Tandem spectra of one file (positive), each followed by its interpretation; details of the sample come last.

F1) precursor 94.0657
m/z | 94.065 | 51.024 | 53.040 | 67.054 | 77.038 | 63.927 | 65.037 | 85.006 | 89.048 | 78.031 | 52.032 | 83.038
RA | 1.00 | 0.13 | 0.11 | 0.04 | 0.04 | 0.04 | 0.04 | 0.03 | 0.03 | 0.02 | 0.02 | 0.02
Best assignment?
Neutral losses: HCN to 67.054. Low-mass fragments fit 67.054 C5H7+, 51.024 C4H3+. RT 10.1 min.

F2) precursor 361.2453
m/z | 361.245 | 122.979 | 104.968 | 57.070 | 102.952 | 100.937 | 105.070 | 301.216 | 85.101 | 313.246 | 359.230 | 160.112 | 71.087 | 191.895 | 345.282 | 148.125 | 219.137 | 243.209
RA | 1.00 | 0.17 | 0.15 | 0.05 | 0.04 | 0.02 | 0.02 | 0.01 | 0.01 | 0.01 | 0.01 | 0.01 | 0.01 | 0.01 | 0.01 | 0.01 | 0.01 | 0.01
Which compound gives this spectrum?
Low-mass fragments fit 160.112 C11H14N+, 105.070 C8H9+, 85.101 C6H13+, 57.070 C4H9+. RT 10.3 min.

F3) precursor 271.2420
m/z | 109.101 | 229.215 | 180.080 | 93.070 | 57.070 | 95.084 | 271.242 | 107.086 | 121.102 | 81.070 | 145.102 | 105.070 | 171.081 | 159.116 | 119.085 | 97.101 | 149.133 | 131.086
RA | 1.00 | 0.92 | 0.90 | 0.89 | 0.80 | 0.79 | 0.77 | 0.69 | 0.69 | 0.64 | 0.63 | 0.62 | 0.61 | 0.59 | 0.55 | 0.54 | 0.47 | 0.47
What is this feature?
Composition C20H31+; not identified further. RT 10.3 min.

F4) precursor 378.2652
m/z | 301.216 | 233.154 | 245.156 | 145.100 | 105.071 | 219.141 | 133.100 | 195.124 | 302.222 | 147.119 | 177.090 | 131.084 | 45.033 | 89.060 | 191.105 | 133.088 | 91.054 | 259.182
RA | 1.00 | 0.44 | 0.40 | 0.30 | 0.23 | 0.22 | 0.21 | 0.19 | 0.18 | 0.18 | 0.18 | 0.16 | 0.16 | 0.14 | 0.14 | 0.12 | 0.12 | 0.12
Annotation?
Low-mass fragments fit 91.054 C7H7+, 89.060 C4H9O2+, 45.033 C2H5O+. RT 10.3 min.

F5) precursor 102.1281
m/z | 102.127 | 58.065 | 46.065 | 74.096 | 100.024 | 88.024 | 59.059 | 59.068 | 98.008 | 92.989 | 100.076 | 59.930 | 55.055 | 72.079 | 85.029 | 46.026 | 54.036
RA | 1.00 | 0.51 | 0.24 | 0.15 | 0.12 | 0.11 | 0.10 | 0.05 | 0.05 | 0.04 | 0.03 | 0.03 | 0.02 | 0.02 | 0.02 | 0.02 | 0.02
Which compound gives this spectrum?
Ion C6H16N+, likely [M+H]+ of C6H15N; structure open. Likely class: Organonitrogen compounds. This scan alone may not settle the call. RT 10.2 min.
Peak assignments: 46.065 C2H8N+ loss of C4H8; 55.055 C4H7+ loss of C2H9N; 58.065 C3H8N+ loss of C3H8; 74.096 C4H12N+ loss of C2H4; 102.127 C6H16N+ (precursor)
Ranked candidates for C6H15N [M+H]+: 46% Triethylamine, CCN(CC)CC; 54% other

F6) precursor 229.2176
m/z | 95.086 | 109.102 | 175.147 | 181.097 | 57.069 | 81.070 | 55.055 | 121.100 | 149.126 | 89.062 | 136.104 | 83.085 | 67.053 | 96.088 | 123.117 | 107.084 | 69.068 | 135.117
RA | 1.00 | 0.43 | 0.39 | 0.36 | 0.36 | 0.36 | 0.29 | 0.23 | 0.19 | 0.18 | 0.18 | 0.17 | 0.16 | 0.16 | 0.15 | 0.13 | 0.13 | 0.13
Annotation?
Low-mass fragments fit 83.085 C6H11+, 57.069 C4H9+. RT 10.3 min.

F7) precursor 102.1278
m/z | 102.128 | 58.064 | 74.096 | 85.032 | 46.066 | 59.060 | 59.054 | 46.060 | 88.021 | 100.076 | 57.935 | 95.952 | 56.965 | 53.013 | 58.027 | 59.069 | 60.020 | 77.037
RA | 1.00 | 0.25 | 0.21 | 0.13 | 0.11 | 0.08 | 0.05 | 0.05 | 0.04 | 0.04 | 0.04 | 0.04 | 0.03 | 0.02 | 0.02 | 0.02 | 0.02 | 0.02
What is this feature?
[M+H]+ of C6H15N; best candidate, uncertain: Triethylamine, CCN(CC)CC. Likely class: Organonitrogen compounds. RT 10.2 min.
Peak assignments: 46.066 C2H8N+ loss of C4H8; 58.064 C3H8N+ loss of C3H8; 74.096 C4H12N+ loss of C2H4; 102.128 C6H16N+ (precursor)
Ranked candidates for C6H15N [M+H]+: 59% Triethylamine, CCN(CC)CC; 41% other

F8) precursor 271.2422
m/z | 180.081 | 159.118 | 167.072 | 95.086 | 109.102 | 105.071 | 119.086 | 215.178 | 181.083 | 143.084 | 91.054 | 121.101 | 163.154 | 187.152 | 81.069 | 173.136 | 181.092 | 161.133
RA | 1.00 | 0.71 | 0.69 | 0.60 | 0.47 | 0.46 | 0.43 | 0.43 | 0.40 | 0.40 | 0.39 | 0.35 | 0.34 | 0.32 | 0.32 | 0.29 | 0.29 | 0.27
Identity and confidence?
Low-mass fragments fit 161.133 C12H17+, 121.101 C9H13+, 119.086 C9H11+, 109.102 C8H13+, 95.086 C7H11+, 91.054 C7H7+. Possible markers: 91.054 (benzyl or tropylium). RT 10.1 min.

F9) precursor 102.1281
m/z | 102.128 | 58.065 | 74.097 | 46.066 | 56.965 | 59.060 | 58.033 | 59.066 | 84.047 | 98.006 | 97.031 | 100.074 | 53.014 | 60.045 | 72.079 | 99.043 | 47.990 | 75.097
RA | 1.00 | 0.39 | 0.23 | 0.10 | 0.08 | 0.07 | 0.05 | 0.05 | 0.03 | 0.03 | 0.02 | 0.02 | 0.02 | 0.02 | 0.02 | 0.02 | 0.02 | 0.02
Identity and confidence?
[M+H]+ of C6H15N; best candidate, uncertain: Triethylamine, CCN(CC)CC. Likely class: Organonitrogen compounds. This scan alone may not settle the call. RT 10.2 min.
Peak assignments: 46.066 C2H8N+ loss of C4H8; 58.065 C3H8N+ loss of C3H8; 74.097 C4H12N+ loss of C2H4; 102.128 C6H16N+ (precursor)
Ranked candidates for C6H15N [M+H]+: 61% Triethylamine, CCN(CC)CC; 39% other

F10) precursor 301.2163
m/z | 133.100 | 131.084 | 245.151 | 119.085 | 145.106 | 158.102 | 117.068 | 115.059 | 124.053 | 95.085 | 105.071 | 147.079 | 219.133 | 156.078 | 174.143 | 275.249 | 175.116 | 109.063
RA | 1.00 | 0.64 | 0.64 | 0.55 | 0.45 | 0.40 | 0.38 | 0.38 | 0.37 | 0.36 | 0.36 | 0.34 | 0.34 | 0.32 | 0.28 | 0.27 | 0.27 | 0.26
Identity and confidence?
Best ion formula, uncertain: C20H29O2+. Some main peaks are unassigned, so the spectrum may be mixed. RT 10.3 min.

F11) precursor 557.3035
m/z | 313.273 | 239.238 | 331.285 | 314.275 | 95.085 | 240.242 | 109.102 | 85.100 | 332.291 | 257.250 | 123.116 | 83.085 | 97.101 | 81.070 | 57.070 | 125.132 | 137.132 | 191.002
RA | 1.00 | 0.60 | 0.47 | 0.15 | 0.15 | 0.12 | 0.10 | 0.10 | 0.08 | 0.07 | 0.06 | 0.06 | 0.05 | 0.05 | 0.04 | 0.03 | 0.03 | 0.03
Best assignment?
Low-mass fragments fit 109.102 C8H13+, 97.101 C7H13+, 95.085 C7H11+, 83.085 C6H11+. Candidate ion formulas, none certain: C32H46O6P+ 0.20. RT 10.3 min.

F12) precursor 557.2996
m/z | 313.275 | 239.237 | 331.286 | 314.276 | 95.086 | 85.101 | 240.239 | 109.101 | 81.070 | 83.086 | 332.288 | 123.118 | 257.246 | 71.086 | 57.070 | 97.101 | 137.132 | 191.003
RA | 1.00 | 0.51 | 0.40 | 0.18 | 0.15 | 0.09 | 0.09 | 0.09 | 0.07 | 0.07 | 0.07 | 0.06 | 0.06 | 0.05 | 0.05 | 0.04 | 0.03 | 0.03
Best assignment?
A weak lead: SQMG 16:0, C25H48O11S, [M+H]+. RT 10.3 min.
Peak assignments: 57.070 C4H9+; 71.086 C5H11+; 81.070 C6H9+; 83.086 C6H11+; 85.101 C6H13+; 95.086 C7H11+; 97.101 C7H13+; 109.101 C8H13+; 239.237 C16H31O+; 313.275 C19H37O3+

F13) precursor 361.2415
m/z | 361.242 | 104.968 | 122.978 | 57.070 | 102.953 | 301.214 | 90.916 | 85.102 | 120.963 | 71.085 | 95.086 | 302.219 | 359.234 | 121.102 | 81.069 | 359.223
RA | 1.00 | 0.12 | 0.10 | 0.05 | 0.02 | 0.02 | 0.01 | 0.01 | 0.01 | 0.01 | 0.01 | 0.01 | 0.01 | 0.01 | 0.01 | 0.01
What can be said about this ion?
Low-mass fragments fit 121.102 C9H13+, 95.086 C7H11+, 57.070 C4H9+. RT 10.2 min.

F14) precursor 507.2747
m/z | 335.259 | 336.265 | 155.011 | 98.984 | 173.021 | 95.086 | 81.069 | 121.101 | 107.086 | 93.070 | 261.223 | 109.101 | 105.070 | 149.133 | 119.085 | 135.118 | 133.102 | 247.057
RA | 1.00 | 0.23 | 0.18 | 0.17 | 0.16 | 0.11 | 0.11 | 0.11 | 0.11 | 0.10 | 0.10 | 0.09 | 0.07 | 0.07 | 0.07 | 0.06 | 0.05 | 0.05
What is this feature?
Probably LPG 18:3, C24H43O9P, as [M+H]+. RT 10.2 min.
Peak assignments: 81.069 C6H9+; 93.070 C7H9+; 95.086 C7H11+; 98.984 H4O4P+; 105.070 C8H9+; 107.086 C8H11+; 109.101 C8H13+; 119.085 C9H11+; 121.101 C9H13+; 133.102 C10H13+; 135.118 C10H15+; 149.133 C11H17+; 155.011 C3H8O5P+; 173.021 C3H10O6P+; 247.057 C6H16O8P+; 335.259 C21H35O3+

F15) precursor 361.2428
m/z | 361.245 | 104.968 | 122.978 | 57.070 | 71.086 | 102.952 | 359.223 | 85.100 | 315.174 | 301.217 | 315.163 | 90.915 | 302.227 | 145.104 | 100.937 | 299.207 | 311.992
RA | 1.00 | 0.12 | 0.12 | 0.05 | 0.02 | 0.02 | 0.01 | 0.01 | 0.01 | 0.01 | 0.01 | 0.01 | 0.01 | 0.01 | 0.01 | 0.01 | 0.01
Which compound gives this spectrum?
Low-mass fragments fit 71.086 C5H11+, 57.070 C4H9+. RT 10.1 min.

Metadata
Sample origin: Dictyotales
Instrument: UHPLC-ESI-MS qTof
Study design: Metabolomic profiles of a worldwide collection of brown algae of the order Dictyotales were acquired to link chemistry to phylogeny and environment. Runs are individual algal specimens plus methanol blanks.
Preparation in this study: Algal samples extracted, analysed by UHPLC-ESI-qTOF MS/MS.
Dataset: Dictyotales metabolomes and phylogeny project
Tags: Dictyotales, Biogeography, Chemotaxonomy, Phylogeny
